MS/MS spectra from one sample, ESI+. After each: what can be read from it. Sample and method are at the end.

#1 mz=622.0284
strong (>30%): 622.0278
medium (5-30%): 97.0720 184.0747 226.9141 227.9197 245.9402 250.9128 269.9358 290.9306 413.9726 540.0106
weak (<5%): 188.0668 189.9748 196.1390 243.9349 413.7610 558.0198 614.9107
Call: Formula: undetermined. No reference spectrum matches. It comes off at 11.2 min.

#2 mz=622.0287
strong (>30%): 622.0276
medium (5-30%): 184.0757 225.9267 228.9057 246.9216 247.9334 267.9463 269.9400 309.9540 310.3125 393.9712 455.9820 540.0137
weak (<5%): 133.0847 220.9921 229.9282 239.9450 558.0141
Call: Neutral losses: CH2O2 + H2O to 558.0141. Formula: undetermined. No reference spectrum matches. It comes off at 11.1 min.

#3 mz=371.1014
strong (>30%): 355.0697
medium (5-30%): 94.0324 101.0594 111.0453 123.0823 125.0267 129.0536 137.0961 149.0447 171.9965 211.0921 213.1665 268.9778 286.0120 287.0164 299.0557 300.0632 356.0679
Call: Likely siloxane background ion. A better scan would help confirm this. It comes off at 11.0 min.

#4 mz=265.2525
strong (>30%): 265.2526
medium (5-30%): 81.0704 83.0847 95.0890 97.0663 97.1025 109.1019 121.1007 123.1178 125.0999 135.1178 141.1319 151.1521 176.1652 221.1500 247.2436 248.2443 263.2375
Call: The ion is C18H33O+. It comes off at 10.4 min.

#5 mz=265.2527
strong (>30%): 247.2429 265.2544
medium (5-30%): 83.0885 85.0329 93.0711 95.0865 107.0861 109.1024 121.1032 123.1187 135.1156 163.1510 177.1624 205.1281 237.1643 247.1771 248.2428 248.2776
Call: The ion is C18H33O+. It comes off at 11.0 min.

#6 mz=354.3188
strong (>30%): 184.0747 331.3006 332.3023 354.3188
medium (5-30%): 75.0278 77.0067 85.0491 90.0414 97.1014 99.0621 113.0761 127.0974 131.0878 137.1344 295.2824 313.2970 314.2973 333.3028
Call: Fragments with one fitting formula: 97.1014 C7H13+. Formula: undetermined. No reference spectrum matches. It comes off at 10.6 min.

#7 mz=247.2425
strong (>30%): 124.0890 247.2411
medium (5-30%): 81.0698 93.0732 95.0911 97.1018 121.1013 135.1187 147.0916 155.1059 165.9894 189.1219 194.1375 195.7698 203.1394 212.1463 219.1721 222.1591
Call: Fragments with one fitting formula: 121.1013 C9H13+, 97.1018 C7H13+, 81.0698 C6H9+. Formula: undetermined. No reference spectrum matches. It comes off at 10.3 min.

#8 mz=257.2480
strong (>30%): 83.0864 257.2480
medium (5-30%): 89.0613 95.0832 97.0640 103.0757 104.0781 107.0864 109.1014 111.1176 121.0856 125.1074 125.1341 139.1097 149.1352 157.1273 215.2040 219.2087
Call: The ion is C16H33O2+. It comes off at 10.8 min.

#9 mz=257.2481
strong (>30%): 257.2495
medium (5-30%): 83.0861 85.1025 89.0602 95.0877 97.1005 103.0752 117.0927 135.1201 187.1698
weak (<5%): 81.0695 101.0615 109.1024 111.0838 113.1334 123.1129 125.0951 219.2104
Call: The ion is C16H33O2+. It comes off at 10.8 min.

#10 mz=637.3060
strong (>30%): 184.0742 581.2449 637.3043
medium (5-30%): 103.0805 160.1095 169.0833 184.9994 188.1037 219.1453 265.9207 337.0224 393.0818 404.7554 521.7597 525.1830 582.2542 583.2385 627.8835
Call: Neutral losses: C4H8 to 581.2449. Formula: undetermined. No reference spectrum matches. It comes off at 10.8 min.

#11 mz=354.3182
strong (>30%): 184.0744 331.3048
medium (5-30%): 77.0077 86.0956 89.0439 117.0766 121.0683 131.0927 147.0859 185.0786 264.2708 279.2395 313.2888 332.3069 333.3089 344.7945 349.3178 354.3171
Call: Formula: undetermined. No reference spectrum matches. It comes off at 10.7 min.

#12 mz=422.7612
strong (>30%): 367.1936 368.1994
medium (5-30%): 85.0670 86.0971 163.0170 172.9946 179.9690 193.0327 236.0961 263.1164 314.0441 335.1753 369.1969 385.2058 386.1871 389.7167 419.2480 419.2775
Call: Fragments with one fitting formula: 86.0971 C5H12N+. Formula: undetermined. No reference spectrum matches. It comes off at 11.2 min.

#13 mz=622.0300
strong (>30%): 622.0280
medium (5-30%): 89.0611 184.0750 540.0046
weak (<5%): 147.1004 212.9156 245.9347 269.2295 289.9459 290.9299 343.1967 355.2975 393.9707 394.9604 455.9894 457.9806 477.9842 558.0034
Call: Formula: undetermined. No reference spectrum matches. It comes off at 10.3 min.

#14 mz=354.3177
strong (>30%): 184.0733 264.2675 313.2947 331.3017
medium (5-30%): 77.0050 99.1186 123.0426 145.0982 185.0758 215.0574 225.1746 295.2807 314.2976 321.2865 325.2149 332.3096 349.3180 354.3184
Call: Fragments with one fitting formula: 145.0982 C6H13N2O2+. Formula: undetermined. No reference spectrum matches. It comes off at 10.6 min.

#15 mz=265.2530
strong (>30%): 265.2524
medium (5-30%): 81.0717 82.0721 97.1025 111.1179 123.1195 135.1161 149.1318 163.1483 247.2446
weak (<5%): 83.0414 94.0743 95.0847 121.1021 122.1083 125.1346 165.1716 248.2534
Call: The ion is C18H33O+. It comes off at 10.3 min.

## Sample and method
Sample origin: Mus musculus
Instrument: maXis 4G
Preparation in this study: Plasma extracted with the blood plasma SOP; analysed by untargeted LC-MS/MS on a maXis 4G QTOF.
Group: specific-pathogen-free mouse
Title: Nobel twin study blood plasma
